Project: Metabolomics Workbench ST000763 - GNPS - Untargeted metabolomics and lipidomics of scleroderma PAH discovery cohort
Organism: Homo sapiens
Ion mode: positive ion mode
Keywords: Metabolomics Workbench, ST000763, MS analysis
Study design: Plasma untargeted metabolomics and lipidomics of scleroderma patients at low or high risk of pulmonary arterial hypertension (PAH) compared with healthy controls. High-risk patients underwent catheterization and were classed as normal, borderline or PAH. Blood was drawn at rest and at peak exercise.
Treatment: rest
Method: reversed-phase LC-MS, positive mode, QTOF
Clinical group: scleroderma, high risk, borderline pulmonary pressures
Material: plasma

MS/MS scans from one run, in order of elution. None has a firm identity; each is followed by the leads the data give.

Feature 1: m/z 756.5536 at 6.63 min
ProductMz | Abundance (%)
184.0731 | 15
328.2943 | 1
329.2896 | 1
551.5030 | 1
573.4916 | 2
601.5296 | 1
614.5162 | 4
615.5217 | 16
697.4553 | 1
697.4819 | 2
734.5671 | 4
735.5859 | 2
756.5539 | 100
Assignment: Ion formula probably C42H79NO8P+.

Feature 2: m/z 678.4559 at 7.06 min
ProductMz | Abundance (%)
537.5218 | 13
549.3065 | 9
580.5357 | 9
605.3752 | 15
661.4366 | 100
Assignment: Candidate ion formulas, none certain: C35H68NO9S+ (67% of fragment height).

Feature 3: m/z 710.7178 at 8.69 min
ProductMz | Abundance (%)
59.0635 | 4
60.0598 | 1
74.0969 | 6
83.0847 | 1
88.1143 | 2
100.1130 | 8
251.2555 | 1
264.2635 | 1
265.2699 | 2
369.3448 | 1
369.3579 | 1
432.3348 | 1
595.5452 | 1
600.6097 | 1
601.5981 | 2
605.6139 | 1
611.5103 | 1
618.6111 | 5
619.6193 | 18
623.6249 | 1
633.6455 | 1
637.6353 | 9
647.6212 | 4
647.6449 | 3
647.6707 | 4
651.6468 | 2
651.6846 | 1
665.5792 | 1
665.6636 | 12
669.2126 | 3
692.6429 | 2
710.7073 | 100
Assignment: Neutral losses: C2H7N to 665.6636, C3H9N to 651.6468. Low-mass fragments fit 100.1130 C6H14N+, 74.0969 C4H12N+.

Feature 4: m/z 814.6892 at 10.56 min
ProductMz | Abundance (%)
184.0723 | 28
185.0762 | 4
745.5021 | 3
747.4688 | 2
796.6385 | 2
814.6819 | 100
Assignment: Probably SM 42:2;O2, C47H93N2O6P, as [M+H]+. The selected precursor is its M+1 isotope peak.

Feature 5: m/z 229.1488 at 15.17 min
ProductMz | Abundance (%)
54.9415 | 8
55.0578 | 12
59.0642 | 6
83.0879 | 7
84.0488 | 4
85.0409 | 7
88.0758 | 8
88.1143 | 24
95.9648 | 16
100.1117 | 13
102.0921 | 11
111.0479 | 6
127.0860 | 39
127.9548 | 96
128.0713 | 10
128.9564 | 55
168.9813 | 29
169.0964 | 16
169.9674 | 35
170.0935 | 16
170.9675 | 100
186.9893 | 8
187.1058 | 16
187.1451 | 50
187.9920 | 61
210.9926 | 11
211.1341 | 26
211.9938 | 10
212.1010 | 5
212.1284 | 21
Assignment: Low-mass fragments fit 100.1117 C6H14N+.

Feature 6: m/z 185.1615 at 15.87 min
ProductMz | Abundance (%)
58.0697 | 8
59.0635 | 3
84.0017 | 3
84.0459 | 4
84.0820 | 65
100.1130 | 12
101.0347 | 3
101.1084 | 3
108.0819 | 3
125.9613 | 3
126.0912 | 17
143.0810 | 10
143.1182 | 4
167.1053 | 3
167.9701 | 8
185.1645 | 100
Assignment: Not annotated.

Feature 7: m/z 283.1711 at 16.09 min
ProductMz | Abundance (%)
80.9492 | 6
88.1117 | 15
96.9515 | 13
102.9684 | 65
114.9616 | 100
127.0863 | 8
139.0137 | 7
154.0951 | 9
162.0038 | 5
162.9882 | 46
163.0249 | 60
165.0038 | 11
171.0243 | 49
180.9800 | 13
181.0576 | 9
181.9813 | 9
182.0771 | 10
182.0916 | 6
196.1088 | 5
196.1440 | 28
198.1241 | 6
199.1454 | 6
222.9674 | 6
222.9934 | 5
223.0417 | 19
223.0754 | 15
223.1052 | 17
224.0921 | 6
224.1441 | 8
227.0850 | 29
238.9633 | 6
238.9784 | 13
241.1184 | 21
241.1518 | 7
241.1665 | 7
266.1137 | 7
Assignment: No confident match or formula.

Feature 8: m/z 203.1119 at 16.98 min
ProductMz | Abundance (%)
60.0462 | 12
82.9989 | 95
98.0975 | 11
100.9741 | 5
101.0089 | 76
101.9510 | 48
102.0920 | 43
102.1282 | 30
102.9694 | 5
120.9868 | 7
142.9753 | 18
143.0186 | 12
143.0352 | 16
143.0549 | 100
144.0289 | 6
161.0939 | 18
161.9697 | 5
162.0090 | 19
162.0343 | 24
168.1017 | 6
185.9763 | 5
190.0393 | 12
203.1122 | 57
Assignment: No confident match or formula.

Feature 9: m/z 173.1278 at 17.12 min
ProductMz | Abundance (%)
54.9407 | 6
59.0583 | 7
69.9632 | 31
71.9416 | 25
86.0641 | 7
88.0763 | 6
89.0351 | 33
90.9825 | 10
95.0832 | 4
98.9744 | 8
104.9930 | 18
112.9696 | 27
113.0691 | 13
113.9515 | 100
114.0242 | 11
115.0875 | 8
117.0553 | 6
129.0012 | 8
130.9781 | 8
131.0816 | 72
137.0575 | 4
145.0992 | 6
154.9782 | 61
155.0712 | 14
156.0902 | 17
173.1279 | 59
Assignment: Neutral losses: C3H6 to 131.0816. Low-mass fragments fit 131.0816 C5H11N2O2+, 115.0875 C5H11N2O+, 88.0763 C4H10NO+.

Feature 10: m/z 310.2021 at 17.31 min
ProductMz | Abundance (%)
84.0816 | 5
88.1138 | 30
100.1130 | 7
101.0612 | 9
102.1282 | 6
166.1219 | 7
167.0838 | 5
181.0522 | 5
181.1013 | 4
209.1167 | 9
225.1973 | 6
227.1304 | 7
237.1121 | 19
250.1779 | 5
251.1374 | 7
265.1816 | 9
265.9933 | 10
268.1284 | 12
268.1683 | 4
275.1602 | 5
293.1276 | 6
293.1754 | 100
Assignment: Neutral losses: NH3 to 293.1754. Candidate ion formulas, none certain: C17H28NO4+ (51% of fragment height). Assuming C17H28NO4+: main product ions: 293.1754 C17H25O4+, 265.1816 C16H25O3+, 237.1121 C13H17O4+, 209.1167 C12H17O3+, 181.1013 C14H13+, 166.1219 C10H16NO+.

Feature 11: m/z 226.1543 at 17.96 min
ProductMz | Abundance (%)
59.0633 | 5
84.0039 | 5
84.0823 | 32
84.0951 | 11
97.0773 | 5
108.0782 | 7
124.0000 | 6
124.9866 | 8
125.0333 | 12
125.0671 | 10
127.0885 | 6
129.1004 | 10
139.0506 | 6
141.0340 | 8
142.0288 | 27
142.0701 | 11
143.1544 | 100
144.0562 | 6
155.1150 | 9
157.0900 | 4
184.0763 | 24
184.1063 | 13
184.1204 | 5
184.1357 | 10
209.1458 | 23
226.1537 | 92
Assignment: Ion formula probably C11H20N3O2+. This spectrum alone may not be enough to confirm it.
